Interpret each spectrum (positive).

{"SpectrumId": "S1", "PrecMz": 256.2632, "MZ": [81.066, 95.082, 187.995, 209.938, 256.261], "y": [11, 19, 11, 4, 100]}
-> Ion formula C16H34NO+; adduct and structure open. Elutes at 427 s.

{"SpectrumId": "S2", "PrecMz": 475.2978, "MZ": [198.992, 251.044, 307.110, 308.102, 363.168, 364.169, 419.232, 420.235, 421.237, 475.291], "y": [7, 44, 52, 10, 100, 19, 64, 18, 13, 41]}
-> [M+H]+ of C28H43O4P; best candidate, uncertain: bis(2,4-ditert-butylphenyl) hydrogen phosphate, CC(C)(C)c1ccc(OP(=O)(O)Oc2ccc(C(C)(C)C)cc2C(C)(C)C)c(C(C)(C)C)c1. A better scan would help confirm this. Estimated probability 0.53. Elutes at 429 s.
Possible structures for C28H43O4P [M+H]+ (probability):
  bis(2,4-ditert-butylphenyl) hydrogen phosphate, CC(C)(C)c1ccc(OP(=O)(O)Oc2ccc(C(C)(C)C)cc2C(C)(C)C)c(C(C)(C)C)c1 (0.53)
  bis(3,5-ditert-butylphenyl) hydrogen phosphate, CC(C)(C)c1cc(OP(=O)(O)Oc2cc(C(C)(C)C)cc(C(C)(C)C)c2)cc(C(C)(C)C)c1 (0.03)
  other (0.44)
Annotated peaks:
  251.044 = C12H12O4P+
  307.110 = C16H20O4P+
  363.168 = C20H28O4P+
  419.232 = C24H36O4P+ loss of C4H8
  475.291 = C28H44O4P+ precursor

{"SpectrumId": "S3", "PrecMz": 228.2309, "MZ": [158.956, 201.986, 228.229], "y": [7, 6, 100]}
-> Ion formula probably C14H30NO+. A better scan would help confirm this. Elutes at 440 s.

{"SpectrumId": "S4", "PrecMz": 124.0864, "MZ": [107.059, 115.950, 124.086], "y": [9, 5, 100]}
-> Ion formula probably C6H10N3+. Possibly formed in the source. Estimated probability 0.82. Elutes at 440 s.
Annotated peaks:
  107.059 = C6H7N2+ loss of NH3
  124.086 = C6H10N3+ precursor

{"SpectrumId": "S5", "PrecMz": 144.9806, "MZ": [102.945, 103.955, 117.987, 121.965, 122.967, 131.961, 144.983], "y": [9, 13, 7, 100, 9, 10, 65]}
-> Reads as inorganic or metal-containing ion. Estimated probability 0.80. Elutes at 446 s.

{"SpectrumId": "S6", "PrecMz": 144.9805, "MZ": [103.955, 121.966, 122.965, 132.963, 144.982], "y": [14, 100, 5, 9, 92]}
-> Ion formula probably C2H7ClO3P+. A better scan would help confirm this. Much of the strong signal is not assigned to this ion. Elutes at 447 s.

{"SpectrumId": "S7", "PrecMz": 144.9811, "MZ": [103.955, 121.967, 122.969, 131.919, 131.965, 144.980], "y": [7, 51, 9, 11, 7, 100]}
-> Reads as inorganic or metal-containing ion. Estimated probability 0.80. Elutes at 452 s.

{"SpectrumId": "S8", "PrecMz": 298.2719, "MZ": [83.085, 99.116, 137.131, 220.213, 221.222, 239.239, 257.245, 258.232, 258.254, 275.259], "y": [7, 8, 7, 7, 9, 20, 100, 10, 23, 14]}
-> Ion formula C18H36NO2+; adduct and structure open. A better scan would help confirm this. Estimated probability 0.92. Elutes at 459 s.
Annotated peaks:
  83.085 = C6H11+
  99.116 = C7H15+
  137.131 = C10H17+
  239.239 = C16H31O+ loss of C2H5NO
  257.245 = C16H33O2+ loss of C2H3N

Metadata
Organism: Staphylococcus aureus
Mass spectrometer: maXis
Extract: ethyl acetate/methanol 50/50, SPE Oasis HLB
Clinical group: atopic dermatitis
Material: bacterial isolate extract
Dataset: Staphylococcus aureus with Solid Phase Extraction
